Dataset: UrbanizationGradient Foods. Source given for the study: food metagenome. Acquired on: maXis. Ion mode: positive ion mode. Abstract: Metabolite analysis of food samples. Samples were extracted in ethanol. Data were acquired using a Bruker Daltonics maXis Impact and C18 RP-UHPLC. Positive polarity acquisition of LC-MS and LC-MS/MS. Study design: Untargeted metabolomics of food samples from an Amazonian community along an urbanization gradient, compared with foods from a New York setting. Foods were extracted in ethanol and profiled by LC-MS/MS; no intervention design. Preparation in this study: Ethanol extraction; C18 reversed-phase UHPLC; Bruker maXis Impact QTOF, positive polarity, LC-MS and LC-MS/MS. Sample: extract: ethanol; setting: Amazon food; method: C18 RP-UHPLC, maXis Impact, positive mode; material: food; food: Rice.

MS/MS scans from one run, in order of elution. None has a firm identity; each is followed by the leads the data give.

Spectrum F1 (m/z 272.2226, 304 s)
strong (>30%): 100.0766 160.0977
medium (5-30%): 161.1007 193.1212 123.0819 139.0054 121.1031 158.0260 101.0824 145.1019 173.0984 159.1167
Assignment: Formula candidates: C15H30NO3+, score 0.77. Top candidate: [M+H]+ of C15H29NO3. Under C15H30NO3+: main product ions: 160.0977 C7H14NO3+, 145.1019 C11H13+, 100.0766 C5H10NO+.

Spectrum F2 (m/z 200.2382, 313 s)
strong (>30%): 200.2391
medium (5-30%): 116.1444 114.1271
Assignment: The ion is C13H30N+. Likely class: Organonitrogen compounds. Estimated probability 1.00.
Peak formulas, by exact mass: 116.1444: C7H18N+ (C6H12 lost) | 200.2391: C13H30N+ precursor

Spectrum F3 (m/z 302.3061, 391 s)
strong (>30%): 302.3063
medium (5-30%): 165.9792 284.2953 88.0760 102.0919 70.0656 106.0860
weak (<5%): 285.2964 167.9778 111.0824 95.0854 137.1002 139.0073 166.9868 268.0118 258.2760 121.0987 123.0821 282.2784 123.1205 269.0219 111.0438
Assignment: Tentative composition C18H40NO2+. This scan alone may not settle the call.

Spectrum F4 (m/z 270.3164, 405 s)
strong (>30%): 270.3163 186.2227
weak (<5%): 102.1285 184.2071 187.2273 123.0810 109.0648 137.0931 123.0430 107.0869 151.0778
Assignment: The ion is C18H40N+. Likely class: Organonitrogen compounds. This scan alone may not settle the call. Estimated probability 0.96.
Peak formulas, by exact mass: 102.1285: C6H16N+ | 184.2071: C12H26N+ (C6H14 lost) | 186.2227: C12H28N+ (C6H12 lost) | 270.3163: C18H40N+ precursor

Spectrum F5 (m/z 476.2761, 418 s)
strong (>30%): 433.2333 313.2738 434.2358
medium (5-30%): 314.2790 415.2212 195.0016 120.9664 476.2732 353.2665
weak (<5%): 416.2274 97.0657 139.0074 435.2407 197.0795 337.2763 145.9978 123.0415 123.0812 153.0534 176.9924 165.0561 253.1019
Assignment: Tentative composition C21H44NNaO7P+. This scan alone may not settle the call.

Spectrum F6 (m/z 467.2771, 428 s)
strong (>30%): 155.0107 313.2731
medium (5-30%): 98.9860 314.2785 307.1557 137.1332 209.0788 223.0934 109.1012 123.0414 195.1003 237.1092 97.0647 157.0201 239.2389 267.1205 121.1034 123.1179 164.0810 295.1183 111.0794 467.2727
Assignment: Tentative composition C22H44O8P+.

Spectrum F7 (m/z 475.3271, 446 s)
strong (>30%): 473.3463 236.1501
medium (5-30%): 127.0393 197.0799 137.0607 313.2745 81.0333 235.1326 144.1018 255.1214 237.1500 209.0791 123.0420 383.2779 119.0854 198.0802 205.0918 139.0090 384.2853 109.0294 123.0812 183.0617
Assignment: Precursor loses C6H10O5 to 313.2745. Fragments with one fitting formula: 127.0393 C6H7O3+, 109.0294 C6H5O2+.

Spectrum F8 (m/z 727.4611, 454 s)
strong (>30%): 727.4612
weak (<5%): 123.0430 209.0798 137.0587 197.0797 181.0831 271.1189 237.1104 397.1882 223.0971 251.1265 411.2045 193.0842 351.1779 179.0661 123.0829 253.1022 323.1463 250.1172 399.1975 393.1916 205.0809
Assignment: [M+Na]+ of C37H68O12; best candidate, uncertain: CCCCCCCCCc1ccc(OCCOCCOCCOCCOCCOCCOCCOCCOCCOCCOCCO)cc1. Another ion of the same compound would help confirm this. Estimated probability 0.59.
Peak formulas, by exact mass: 193.0842: C9H14NaO3+ | 223.0971: C12H15O4+ | 251.1265: C12H20NaO4+ | 253.1022: C20H13+ | 271.1189: C13H19O6+ | 393.1916: C19H30NaO7+ | 397.1882: C20H29O8+ | 727.4612: C37H68NaO12+ precursor

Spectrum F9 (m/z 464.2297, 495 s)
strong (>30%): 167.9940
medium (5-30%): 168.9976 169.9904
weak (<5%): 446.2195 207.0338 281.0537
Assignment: Likely siloxane background ion. This scan alone may not settle the call. Estimated probability 0.93.

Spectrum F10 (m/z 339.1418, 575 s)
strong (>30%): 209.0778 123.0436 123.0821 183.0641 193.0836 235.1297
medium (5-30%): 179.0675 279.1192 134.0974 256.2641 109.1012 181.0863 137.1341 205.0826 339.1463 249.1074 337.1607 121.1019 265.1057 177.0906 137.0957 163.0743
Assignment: Tentative composition C15H24NaO7+. This spectrum alone may not be enough to confirm it.

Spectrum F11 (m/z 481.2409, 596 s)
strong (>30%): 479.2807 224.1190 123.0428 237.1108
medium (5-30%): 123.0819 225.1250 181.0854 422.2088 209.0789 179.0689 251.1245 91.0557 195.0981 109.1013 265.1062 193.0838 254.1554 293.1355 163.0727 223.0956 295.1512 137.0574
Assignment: Fragments with one fitting formula: 109.1013 C8H13+.

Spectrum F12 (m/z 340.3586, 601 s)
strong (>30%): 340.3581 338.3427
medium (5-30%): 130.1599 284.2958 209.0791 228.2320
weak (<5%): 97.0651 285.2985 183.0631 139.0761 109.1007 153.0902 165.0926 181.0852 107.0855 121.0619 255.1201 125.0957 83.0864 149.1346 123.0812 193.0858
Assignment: C22H46NO+; most likely C22H45NO as [M+H]+. No structure assigned.

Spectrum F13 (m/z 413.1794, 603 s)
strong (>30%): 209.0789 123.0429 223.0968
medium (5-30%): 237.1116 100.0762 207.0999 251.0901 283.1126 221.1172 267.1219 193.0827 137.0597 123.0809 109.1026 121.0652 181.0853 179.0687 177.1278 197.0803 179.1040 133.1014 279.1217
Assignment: C18H30NaO9+; most likely C18H30O9 as [M+Na]+. No structure assigned. Estimated probability 0.78.
Peak formulas, by exact mass: 109.1026: C8H13+ | 121.0652: C8H9O+ | 133.1014: C10H13+ | 177.1278: C12H17O+ | 207.0999: C10H16NaO3+ | 223.0968: C12H15O4+ | 251.0901: C11H16NaO5+ | 267.1219: C12H20NaO5+ | 279.1217: C13H20NaO5+

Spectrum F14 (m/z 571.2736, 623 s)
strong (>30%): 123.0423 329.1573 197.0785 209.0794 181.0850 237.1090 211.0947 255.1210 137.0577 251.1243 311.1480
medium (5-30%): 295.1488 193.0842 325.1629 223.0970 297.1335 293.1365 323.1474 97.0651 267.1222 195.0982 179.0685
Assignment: Fragments with one fitting formula: 97.0651 C6H9O+.

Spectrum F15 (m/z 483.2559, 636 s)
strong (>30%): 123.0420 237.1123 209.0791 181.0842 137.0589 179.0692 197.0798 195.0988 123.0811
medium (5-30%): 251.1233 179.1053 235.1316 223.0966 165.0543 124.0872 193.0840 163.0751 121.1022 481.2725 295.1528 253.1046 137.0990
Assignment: Fragments with one fitting formula: 124.0872 C6H10N3+, 121.1022 C9H13+.
